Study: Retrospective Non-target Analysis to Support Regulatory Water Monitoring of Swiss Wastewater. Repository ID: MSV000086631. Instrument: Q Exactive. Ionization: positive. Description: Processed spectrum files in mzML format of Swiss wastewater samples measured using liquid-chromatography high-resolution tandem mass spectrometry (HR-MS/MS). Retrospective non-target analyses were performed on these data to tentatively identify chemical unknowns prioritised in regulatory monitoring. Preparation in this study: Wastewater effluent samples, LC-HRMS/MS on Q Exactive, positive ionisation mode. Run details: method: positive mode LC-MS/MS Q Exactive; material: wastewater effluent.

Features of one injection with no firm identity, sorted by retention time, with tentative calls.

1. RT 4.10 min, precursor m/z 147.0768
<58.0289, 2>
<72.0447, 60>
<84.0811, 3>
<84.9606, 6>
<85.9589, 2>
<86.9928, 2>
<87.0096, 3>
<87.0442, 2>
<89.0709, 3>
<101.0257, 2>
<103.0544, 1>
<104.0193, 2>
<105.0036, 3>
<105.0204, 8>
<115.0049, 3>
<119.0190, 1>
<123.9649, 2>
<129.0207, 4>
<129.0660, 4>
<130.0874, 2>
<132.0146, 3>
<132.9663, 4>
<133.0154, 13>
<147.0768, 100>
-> Ion C5H11N2O3+, likely [M+H]+ of C5H10N2O3; structure open.
Annotated peaks: 72.0447: C3H6NO+ | 89.0709: C3H9N2O+ | 129.0660: C5H9N2O2+ | 147.0768: C5H11N2O3+ precursor

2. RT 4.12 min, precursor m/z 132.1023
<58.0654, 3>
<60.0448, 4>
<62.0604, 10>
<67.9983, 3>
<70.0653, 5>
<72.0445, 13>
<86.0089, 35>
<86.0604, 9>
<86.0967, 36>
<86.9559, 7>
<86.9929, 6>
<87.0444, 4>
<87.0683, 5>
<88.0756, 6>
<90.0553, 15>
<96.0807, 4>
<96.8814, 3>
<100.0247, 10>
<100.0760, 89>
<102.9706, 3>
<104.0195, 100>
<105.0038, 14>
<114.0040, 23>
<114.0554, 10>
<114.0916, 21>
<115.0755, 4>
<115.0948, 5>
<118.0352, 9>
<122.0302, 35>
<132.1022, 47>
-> Ion C6H14NO2+, likely [M+H]+ of C6H13NO2; structure open.

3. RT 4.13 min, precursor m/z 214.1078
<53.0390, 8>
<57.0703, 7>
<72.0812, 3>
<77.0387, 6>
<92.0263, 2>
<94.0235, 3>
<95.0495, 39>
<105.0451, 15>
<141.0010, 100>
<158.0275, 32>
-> Best ion formula, uncertain: C10H16NO4+. The call may need more than this one scan. Some main peaks are unassigned, so the spectrum may be mixed.

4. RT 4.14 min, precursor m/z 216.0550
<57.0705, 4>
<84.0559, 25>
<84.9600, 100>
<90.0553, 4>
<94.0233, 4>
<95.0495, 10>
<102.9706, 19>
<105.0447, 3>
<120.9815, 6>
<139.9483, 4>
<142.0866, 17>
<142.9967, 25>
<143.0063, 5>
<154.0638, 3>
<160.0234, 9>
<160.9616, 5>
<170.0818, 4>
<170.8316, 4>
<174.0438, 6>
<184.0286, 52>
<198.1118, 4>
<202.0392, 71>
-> Reads as calcium adduct ion (CaC7H14NO4+).

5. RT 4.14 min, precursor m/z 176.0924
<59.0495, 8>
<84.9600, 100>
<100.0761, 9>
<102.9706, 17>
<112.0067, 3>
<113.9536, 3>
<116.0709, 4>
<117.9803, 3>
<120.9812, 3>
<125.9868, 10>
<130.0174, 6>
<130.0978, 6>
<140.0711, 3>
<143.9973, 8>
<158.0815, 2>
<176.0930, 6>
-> Best ion formula, uncertain: C7H14NO4+.

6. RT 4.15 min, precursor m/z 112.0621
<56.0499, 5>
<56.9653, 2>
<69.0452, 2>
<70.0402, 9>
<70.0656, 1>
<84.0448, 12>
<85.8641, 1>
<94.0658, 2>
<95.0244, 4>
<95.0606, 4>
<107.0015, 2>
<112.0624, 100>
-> Composition C3H6N5+; not identified further.

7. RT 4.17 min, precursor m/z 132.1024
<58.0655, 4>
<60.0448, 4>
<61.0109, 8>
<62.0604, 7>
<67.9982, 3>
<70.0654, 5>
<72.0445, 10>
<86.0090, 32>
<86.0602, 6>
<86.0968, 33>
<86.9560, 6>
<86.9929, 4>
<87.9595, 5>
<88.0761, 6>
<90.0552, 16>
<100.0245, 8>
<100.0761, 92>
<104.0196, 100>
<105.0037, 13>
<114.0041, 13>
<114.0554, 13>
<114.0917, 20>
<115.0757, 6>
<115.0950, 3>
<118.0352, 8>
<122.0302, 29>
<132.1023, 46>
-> Ion C6H14NO2+, likely [M+H]+ of C6H13NO2; structure open.

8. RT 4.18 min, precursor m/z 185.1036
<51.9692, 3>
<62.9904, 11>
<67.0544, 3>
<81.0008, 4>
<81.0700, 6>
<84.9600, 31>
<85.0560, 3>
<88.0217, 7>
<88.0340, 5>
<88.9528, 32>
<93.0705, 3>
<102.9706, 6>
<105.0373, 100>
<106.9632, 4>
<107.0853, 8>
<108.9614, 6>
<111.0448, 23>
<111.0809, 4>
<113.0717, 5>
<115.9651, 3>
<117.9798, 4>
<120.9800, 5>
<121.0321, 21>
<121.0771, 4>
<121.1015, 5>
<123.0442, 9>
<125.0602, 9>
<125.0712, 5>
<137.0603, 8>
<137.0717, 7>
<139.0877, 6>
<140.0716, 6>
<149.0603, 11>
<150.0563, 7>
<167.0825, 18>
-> Best ion formula, uncertain: C7H13N4O2+. The call may need more than this one scan. Some main peaks are unassigned, so the spectrum may be mixed.

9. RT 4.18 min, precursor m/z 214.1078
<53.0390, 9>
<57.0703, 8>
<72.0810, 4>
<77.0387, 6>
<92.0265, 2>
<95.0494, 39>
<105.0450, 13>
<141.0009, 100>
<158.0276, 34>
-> Best ion formula, uncertain: C10H16NO4+. The call may need more than this one scan. Some main peaks are unassigned, so the spectrum may be mixed.

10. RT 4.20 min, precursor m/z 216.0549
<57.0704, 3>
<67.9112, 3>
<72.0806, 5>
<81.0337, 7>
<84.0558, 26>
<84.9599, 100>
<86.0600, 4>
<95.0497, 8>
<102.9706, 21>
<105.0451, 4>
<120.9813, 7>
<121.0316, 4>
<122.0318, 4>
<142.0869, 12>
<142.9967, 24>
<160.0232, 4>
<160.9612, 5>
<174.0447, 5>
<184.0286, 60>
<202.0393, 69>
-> Reads as calcium adduct ion (CaC7H14NO4+).

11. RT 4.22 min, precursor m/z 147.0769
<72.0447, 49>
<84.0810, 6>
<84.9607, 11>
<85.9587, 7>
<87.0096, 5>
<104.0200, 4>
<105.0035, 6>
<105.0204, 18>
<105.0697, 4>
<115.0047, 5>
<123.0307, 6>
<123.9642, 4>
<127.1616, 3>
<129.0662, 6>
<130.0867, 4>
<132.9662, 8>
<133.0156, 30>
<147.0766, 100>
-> Ion C5H11N2O3+, likely [M+H]+ of C5H10N2O3; structure open.

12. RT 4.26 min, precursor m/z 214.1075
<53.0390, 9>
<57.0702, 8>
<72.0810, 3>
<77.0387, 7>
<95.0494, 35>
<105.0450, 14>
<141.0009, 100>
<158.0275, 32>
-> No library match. No formula scored well. By mass alone: 105.0450 C6H5N2+, 95.0494 C6H7O+, 77.0387 C6H5+, 57.0702 C4H9+, 53.0390 C4H5+.

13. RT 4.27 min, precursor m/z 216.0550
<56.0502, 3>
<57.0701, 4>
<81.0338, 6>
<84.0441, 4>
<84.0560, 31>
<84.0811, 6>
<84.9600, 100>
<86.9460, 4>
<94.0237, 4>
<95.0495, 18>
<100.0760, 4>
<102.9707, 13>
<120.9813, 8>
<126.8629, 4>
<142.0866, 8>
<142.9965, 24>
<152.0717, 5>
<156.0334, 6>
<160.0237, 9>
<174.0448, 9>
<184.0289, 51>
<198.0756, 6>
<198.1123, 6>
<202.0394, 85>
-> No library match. No formula scored well. Neutral losses: CH4O to 184.0289. By mass alone: 142.0866 C7H12NO2+, 95.0495 C6H7O+, 84.0811 C5H10N+, 84.0560 C3H6N3+, 81.0338 C5H5O+.

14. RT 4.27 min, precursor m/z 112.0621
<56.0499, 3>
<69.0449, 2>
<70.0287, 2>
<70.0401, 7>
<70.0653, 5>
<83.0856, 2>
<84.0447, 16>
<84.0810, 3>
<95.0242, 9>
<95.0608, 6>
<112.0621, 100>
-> Composition C3H6N5+; not identified further.

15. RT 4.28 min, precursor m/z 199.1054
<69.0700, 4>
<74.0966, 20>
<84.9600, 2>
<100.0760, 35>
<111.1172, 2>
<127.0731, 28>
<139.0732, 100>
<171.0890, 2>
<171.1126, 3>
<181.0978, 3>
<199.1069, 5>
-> Ion C9H15N2O3+, likely [M+H]+ of C9H14N2O3; structure open. Some main peaks are unassigned, so the spectrum may be mixed.

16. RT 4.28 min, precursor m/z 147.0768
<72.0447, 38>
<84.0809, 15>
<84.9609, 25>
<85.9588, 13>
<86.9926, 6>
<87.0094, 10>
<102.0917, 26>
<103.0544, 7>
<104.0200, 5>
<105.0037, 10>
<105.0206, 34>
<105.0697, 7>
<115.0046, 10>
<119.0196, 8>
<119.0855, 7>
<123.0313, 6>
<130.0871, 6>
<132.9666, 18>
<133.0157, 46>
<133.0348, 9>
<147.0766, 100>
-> Ion C5H11N2O3+, likely [M+H]+ of C5H10N2O3; structure open.
